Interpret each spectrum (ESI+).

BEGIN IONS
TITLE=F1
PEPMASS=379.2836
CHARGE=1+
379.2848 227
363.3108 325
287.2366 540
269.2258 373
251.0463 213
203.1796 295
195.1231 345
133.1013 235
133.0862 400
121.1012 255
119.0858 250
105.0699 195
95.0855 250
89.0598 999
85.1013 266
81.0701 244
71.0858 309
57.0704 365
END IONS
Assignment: Likely formula C23H38O4 ([M+H]+, ion C23H39O4+). (p = 0.98). tR 5.6 min.
Peak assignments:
  m/z 379.2848 precursor
  m/z 287.2366 C20H31O+ (loss of C3H8O3)
  m/z 269.2258 C20H29+
  m/z 203.1796 C15H23+
  m/z 133.1013 C10H13+
  m/z 121.1012 C9H13+
  m/z 119.0858 C9H11+
  m/z 105.0699 C8H9+
  m/z 95.0855 C7H11+
  m/z 85.1013 C6H13+
  m/z 81.0701 C6H9+
  m/z 71.0858 C5H11+
  m/z 57.0704 C4H9+

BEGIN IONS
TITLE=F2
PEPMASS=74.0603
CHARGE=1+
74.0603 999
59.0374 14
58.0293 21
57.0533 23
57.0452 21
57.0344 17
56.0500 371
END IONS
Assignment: Likely formula C3H7NO ([M+H]+, ion C3H8NO+). (p = 0.96). tR 5.6 min.
Ranked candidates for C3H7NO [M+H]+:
  Aminoacetone, CC(=O)CN, p=0.42
  Acetone oxime, CC(C)=NO, p=0.06
  N-Methylacetamide, CNC(C)=O, p=0.03
  3-Aminopropanal, NCCC=O, p=0.03
  something else, p=0.46
Peak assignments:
  m/z 74.0603 precursor
  m/z 58.0293 C2H4NO+ (loss of CH4)
  m/z 57.0344 C3H5O+ (loss of NH3)
  m/z 56.0500 C3H6N+ (loss of H2O)

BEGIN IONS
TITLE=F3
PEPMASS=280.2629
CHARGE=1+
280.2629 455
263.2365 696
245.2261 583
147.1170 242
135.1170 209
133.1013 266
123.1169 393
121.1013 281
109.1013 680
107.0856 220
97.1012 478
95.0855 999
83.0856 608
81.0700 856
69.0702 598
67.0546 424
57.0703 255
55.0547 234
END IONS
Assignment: A weak lead: FA 18:2 amide, C18H33NO, [M+H]+. (p = 0.66). tR 5.6 min.
Peak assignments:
  m/z 280.2629 precursor
  m/z 263.2365 C18H31O+ (loss of NH3)
  m/z 245.2261 C18H29+ (loss of H2O + NH3)
  m/z 147.1170 C11H15+
  m/z 135.1170 C10H15+
  m/z 133.1013 C10H13+
  m/z 123.1169 C9H15+
  m/z 121.1013 C9H13+
  m/z 109.1013 C8H13+
  m/z 107.0856 C8H11+
  m/z 97.1012 C7H13+
  m/z 95.0855 C7H11+
  m/z 83.0856 C6H11+
  m/z 81.0700 C6H9+
  m/z 69.0702 C5H9+
  m/z 67.0546 C5H7+
  m/z 57.0703 C4H9+
  m/z 55.0547 C4H7+

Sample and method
Sample origin: Mus musculus
MS platform: Q-Exactive
Preparation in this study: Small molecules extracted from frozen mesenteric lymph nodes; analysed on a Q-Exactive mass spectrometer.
Sample: medium: high-fat diet; genotype: LDLR knockout; material: mesenteric lymph node
Study: Mouse Mesenteric Lymph Node Metabolites
